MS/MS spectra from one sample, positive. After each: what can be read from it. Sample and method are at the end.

{"spectrum_id": "S1", "charge": "1+", "parent_mz": 123.0552, "peakList": [[80.0491,999,"C5H6N+ (loss of HNCO)"],[95.0487,30],[96.0440,556,"C5H6NO+ (loss of HCN)"],[105.0445,20],[106.0282,164,"C6H4NO+ (loss of NH3)"],[123.0549,672,"precursor"]]}
ID: [M+H]+ of C6H6N2O, probably Nicotinamide, NC(=O)c1cccnc1. Likely class: Pyridines and derivatives. (p = 0.88). RT = 105 s.
Possible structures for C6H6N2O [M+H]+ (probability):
- 0.88 Nicotinamide, NC(=O)c1cccnc1
- 0.12 something else

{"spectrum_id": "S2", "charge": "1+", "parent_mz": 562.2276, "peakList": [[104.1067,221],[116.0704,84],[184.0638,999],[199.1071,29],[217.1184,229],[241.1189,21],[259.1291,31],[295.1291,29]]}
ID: Low-mass fragments fit 116.0704 C5H10NO2+, 104.1067 C5H14NO+. Formula: undetermined. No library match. RT = 108 s

{"spectrum_id": "S3", "charge": "1+", "parent_mz": 292.0963, "peakList": [[100.0752,133,"C5H10NO+"],[102.0909,122,"C5H12NO+"],[118.0857,284,"C5H12NO2+"],[129.0112,81,"C4H5N2OS+"],[142.9906,43,"C4H3N2O2S+"],[157.0062,260,"C5H5N2O2S+"],[166.0430,118,"C7H8N3S+"],[183.0457,129,"C7H9N3OS+•"],[198.0692,999,"C8H12N3OS+ (loss of C2H6O4)"],[199.0771,35],[201.0563,102,"C7H11N3O2S+•"],[216.0798,406,"C8H14N3O2S+ (loss of C2H4O3)"],[217.0878,48],[230.0957,58,"C9H16N3O2S+ (loss of CH2O3)"]]}
ID: Ion formula probably C10H18N3O5S+. (p = 0.57). RT = 110 s.
Possible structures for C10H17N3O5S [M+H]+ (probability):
- 0.12 COS(=O)c1ncc(C(O)C(C(=O)[O-])[N+](C)(C)C)[nH]1 (in silico)
- 0.88 something else

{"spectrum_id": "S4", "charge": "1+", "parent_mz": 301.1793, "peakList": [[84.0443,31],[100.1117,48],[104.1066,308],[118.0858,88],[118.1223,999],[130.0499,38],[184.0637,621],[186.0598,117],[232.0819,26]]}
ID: Low-mass fragments fit 118.1223 C6H16NO+, 104.1066 C5H14NO+. Formula: undetermined. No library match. RT = 108 s

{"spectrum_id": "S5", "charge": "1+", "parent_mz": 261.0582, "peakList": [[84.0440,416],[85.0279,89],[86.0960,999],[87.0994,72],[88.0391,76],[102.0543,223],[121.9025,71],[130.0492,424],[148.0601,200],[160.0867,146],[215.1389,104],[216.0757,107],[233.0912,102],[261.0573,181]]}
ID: Low-mass fragments fit 130.0492 C5H8NO3+, 102.0543 C4H8NO2+, 88.0391 C3H6NO2+, 85.0279 C4H5O2+, 84.0440 C4H6NO+. Formula: undetermined. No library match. RT = 114 s

{"spectrum_id": "S6", "charge": "1+", "parent_mz": 307.0327, "peakList": [[85.0281,68,"C4H5O2+"],[96.0077,41,"C4H2NO2+"],[97.0280,150,"C5H5O2+"],[98.9838,648,"H4O4P+"],[108.0441,81,"C6H6NO+"],[113.0342,999,"C4H5N2O2+"],[136.0390,791,"C7H6NO2+"],[148.0391,282,"C8H6NO2+"],[163.0502,42,"C8H7N2O2+"],[164.9947,144,"C4H6O5P+"],[176.9947,42,"C5H6O5P+"],[179.0451,591,"C8H7N2O3+"],[195.0055,206,"C5H8O6P+"],[213.0160,45,"C5H10O7P+ (loss of C4H2N2O)"]]}
ID: Likely formula C9H11N2O8P ([M+H]+, ion C9H12N2O8P+). (p = 0.71). RT = 107 s.
Possible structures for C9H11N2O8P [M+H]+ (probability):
- 0.11 O=C1CC2OCC3OC(C4OP(=O)(O)OC34)N2C(=O)N1
- 0.04 O=c1ccn2c(n1)OC1C(OP(=O)(O)O)C(CO)OC12 (in silico)
- 0.85 something else

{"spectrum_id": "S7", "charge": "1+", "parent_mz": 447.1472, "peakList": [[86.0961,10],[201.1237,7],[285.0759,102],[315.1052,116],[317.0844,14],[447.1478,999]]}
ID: Composition C17H28NaO12+; not identified further. This ion alone may not settle the call. RT = 113 s

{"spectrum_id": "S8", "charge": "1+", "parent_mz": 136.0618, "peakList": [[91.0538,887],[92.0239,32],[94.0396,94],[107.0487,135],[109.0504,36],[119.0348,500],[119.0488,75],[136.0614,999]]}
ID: Composition C5H6N5+; not identified further. RT = 111 s

{"spectrum_id": "S9", "charge": "1+", "parent_mz": 523.1769, "peakList": [[125.0228,161,"C6H5O3+"],[142.0495,160,"C6H8NO3+"],[154.0496,98,"C7H8NO3+"],[178.0706,119,"C6H12NO5+"],[184.0603,90,"C8H10NO4+"],[196.0601,632,"C9H10NO4+"],[196.0813,300,"C6H14NO6+"],[202.0709,80,"C8H12NO5+"],[208.0602,165,"C10H10NO4+"],[220.0600,436,"C11H10NO4+"],[220.0819,179,"C8H14NO6+"],[250.0709,92,"C12H12NO5+"],[268.0818,187],[286.0924,999]]}
ID: Ion formula probably C20H31N2O14+. (p = 0.55). RT = 104 s

{"spectrum_id": "S10", "charge": "1+", "parent_mz": 124.0393, "peakList": [[80.0491,634,"C5H6N+ (loss of CO2)"],[84.0499,18],[96.0440,674,"C5H6NO+ (loss of CO)"],[97.9444,17],[112.0393,37],[124.0389,999,"precursor"]]}
ID: Likely nicotinic acid, O=C(O)c1cccnc1 or a close isomer (C6H5NO2, [M+H]+). Likely class: Pyridines and derivatives. (p = 0.75). RT = 108 s.
Possible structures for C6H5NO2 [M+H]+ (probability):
- 0.37 nicotinic acid, O=C(O)c1cccnc1
- 0.07 Isonicotinic acid, O=C(O)c1ccncc1
- 0.03 1,4-dihydrofuro[3,4-b]pyrrol-6-one, O=C1OCc2cc[nH]c21
- 0.53 something else

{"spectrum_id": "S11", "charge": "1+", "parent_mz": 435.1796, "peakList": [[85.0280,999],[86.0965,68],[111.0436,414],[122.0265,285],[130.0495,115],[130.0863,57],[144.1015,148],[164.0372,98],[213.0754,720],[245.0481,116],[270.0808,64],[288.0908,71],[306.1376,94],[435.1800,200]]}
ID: Low-mass fragments fit 144.1015 C7H14NO2+, 130.0863 C6H12NO2+, 130.0495 C5H8NO3+, 111.0436 C6H7O2+, 86.0965 C5H12N+, 85.0280 C4H5O2+. Formula: undetermined. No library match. RT = 113 s

{"spectrum_id": "S12", "charge": "1+", "parent_mz": 634.2188, "peakList": [[84.0440,168,"C4H6NO+"],[85.0281,36],[102.0545,158,"C4H8NO2+"],[127.0386,51,"C6H7O3+"],[130.0495,405,"C5H8NO3+"],[145.0493,59,"C6H9O4+"],[148.0601,999,"C5H10NO4+"]]}
ID: Ion formula probably C23H40NO19+. Likely class: Carboxylic acids and derivatives. (p = 0.79). RT = 104 s

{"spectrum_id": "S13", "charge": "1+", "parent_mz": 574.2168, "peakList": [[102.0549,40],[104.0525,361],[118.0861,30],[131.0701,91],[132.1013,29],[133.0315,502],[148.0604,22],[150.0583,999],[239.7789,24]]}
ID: Low-mass fragments fit 131.0701 C6H11O3+. Tentative formulas, best first: C22H40NO14S+ (score 0.12, explains 95%). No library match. RT = 113 s

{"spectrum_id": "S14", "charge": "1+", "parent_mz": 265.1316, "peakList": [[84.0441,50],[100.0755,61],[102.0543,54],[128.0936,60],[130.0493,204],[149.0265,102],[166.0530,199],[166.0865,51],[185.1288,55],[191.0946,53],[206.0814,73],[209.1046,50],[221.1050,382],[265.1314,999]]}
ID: Low-mass fragments fit 130.0493 C5H8NO3+, 102.0543 C4H8NO2+, 100.0755 C5H10NO+, 84.0441 C4H6NO+. Formula: undetermined. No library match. RT = 109 s

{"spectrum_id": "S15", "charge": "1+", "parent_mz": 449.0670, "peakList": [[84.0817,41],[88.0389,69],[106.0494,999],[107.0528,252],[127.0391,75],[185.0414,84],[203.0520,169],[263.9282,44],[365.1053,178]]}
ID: Low-mass fragments fit 106.0494 C3H8NO3+, 88.0389 C3H6NO2+. Formula: undetermined. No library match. RT = 102 s

{"spectrum_id": "S16", "charge": "1+", "parent_mz": 393.1690, "peakList": [[85.0280,999,"C4H5O2+"],[118.0317,29],[130.0497,73,"C5H8NO3+"],[130.0858,56,"C6H12NO2+"],[144.1017,120,"C7H14NO2+"],[148.0426,181,"C5H10NO2S+"],[171.0651,558,"C8H11O4+"],[190.0531,28],[203.0373,164,"C8H11O4S+"],[246.0799,155],[264.1273,62],[275.0590,102],[292.0852,51],[393.1709,94,"precursor"]]}
ID: Likely formula C16H28N2O7S ([M+H]+, ion C16H29N2O7S+). Likely class: Carboxylic acids and derivatives. (p = 0.85). RT = 112 s.
Possible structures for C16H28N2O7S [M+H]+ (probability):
- 0.15 CC(=O)NC(CSC(C)CC(=O)OC(CC(=O)[O-])C[N+](C)(C)C)C(=O)O (in silico)
- 0.04 CC(=O)NC(CSCC(C)C(=O)OC(CC(=O)[O-])C[N+](C)(C)C)C(=O)O (in silico)
- 0.81 something else

{"spectrum_id": "S17", "charge": "1+", "parent_mz": 256.1292, "peakList": [[83.0599,123,"C4H7N2+"],[107.0599,95,"C6H7N2+"],[109.0755,403,"C6H9N2+"],[114.0545,264,"C5H8NO2+"],[121.0391,112,"C6H5N2O+"],[127.0497,201,"C5H7N2O2+"],[127.0861,94,"C6H11N2O+"],[135.0549,126,"C7H7N2O+"],[153.0654,437,"C7H9N2O2+"],[155.0446,101,"C6H7N2O3+"],[155.0811,999,"C7H11N2O2+"],[179.0447,414,"C8H7N2O3+ (loss of C3H11NO)"],[196.0714,121,"C8H10N3O3+ (loss of C3H8O)"],[197.0554,153,"C8H9N2O4+ (loss of C3H9N)"]]}
ID: Ion formula probably C11H18N3O4+. (p = 0.74). RT = 112 s

{"spectrum_id": "S18", "charge": "1+", "parent_mz": 379.1713, "peakList": [[85.0280,40],[98.0596,25],[114.0545,28],[116.0702,999,"C5H10NO2+"],[127.0386,26],[153.1019,20],[199.1074,113,"C9H15N2O3+"],[200.0915,38],[217.1181,361,"C9H17N2O4+"],[241.1179,25]]}
ID: Likely formula C15H26N2O9 ([M+H]+, ion C15H27N2O9+). (p = 0.71). RT = 108 s

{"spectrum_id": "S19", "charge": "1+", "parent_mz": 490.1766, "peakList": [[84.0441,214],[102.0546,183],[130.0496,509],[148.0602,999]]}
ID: Probably not a sample metabolite as such: magnesium adduct ion, MgC17H30N4O11+. (p = 0.56). RT = 103 s

{"spectrum_id": "S20", "charge": "1+", "parent_mz": 432.1713, "peakList": [[85.0280,145,"C4H5O2+"],[90.0546,999,"C3H8NO2+"],[97.0280,86,"C5H5O2+"],[127.0386,307,"C6H7O3+"],[145.0492,86,"C6H9O4+"]]}
ID: Ion formula probably C15H30NO13+. This ion alone may not settle the call. (p = 0.80). RT = 103 s

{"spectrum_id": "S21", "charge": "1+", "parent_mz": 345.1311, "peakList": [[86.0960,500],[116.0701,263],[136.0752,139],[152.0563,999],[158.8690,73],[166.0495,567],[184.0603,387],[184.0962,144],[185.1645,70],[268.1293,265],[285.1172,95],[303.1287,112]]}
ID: Low-mass fragments fit 136.0752 C8H10NO+, 116.0701 C5H10NO2+, 86.0960 C5H12N+. Formula: undetermined. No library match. RT = 114 s

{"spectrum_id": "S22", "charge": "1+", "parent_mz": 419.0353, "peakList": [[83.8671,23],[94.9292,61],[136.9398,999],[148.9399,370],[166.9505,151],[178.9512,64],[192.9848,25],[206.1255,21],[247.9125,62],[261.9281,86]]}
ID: Likely inorganic or metal-containing ion. (p = 0.80). RT = 101 s

{"spectrum_id": "S23", "charge": "1+", "parent_mz": 246.0908, "peakList": [[84.0443,114,"C4H6NO+"],[100.0755,74,"C5H10NO+"],[102.0912,94,"C5H12NO+"],[114.0244,128],[115.0323,497,"C4H7N2S+"],[118.0861,326,"C5H12NO2+"],[125.0167,131,"C5H5N2S+"],[129.0117,102,"C4H5N2OS+"],[130.0498,318,"C5H8NO3+"],[138.0246,87],[143.0273,749,"C5H7N2OS+"],[169.0668,999],[184.0902,584,"C8H14N3S+ (loss of CH2O3)"],[202.1008,114,"C8H16N3OS+ (loss of CO2)"]]}
ID: Likely formula C9H15N3O3S ([M+H]+, ion C9H16N3O3S+). Likely class: Carboxylic acids and derivatives. (p = 0.83). RT = 107 s.
Possible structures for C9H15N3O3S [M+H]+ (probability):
- 0.53 C[N+](C)(C)C(C(=O)[O-])C(O)c1c[nH]c(=S)[nH]1
- 0.47 something else

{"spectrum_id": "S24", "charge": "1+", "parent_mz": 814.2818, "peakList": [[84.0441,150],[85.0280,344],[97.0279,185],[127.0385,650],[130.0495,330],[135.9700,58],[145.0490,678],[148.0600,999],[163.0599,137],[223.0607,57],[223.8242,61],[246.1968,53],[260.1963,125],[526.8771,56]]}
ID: Low-mass fragments fit 163.0599 C6H11O5+, 148.0600 C5H10NO4+, 145.0490 C6H9O4+, 130.0495 C5H8NO3+, 127.0385 C6H7O3+, 97.0279 C5H5O2+, 85.0280 C4H5O2+, 84.0441 C4H6NO+. Formula: undetermined. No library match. RT = 105 s

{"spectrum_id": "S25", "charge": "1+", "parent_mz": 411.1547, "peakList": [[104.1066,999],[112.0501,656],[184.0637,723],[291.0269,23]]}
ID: Low-mass fragments fit 112.0501 C4H6N3O+, 104.1066 C5H14NO+. Tentative formulas, best first: C14H27N4O8S+ (score 0.19, explains 91%). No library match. RT = 107 s

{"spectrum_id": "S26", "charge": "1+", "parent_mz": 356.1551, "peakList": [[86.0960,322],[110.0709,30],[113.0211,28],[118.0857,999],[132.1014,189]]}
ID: Low-mass fragments fit 132.1014 C6H14NO2+, 118.0857 C5H12NO2+, 86.0960 C5H12N+. Tentative formulas, best first: C13H26NO10+ (score 0.86, explains 85%). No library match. RT = 113 s

{"spectrum_id": "S27", "charge": "1+", "parent_mz": 543.1321, "peakList": [[256.2524,45],[261.9282,105],[319.3957,45],[350.7089,53],[363.0689,170],[381.0795,999,"C17H17O10+"],[381.1318,72],[543.1329,741,"precursor"]]}
ID: Ion formula probably C21H28NaO15+. (p = 0.71). RT = 102 s

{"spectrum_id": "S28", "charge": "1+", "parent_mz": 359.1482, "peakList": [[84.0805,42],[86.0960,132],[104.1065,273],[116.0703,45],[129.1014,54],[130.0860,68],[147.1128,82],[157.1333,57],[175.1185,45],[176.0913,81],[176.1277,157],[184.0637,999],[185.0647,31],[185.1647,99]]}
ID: Low-mass fragments fit 157.1333 C8H17N2O+, 147.1128 C6H15N2O2+, 130.0860 C6H12NO2+, 129.1014 C6H13N2O+, 104.1065 C5H14NO+, 86.0960 C5H12N+. Formula: undetermined. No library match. RT = 108 s

{"spectrum_id": "S29", "charge": "1+", "parent_mz": 652.2292, "peakList": [[84.0440,139,"C4H6NO+"],[85.0280,61,"C4H5O2+"],[97.0280,29],[102.0545,136,"C4H8NO2+"],[127.0385,122,"C6H7O3+"],[130.0494,393,"C5H8NO3+"],[145.0491,87,"C6H9O4+"],[148.0601,999,"C5H10NO4+"]]}
ID: Ion formula probably C23H42NO20+. This ion alone may not settle the call. (p = 0.78). RT = 104 s

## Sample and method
Organism or sample type: Sorghum bicolor
Instrument: Orbitrap Fusion
Preparation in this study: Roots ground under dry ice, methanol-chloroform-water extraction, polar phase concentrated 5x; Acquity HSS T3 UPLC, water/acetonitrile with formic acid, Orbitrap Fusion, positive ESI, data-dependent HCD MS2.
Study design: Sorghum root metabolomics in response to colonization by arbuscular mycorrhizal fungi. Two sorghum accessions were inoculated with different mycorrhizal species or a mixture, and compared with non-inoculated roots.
Run details: material: root; strain: accession PI29; method: HSS T3 reversed-phase LC, positive ESI, Orbitrap Fusion
Study: Sorghum Root Metabolomics
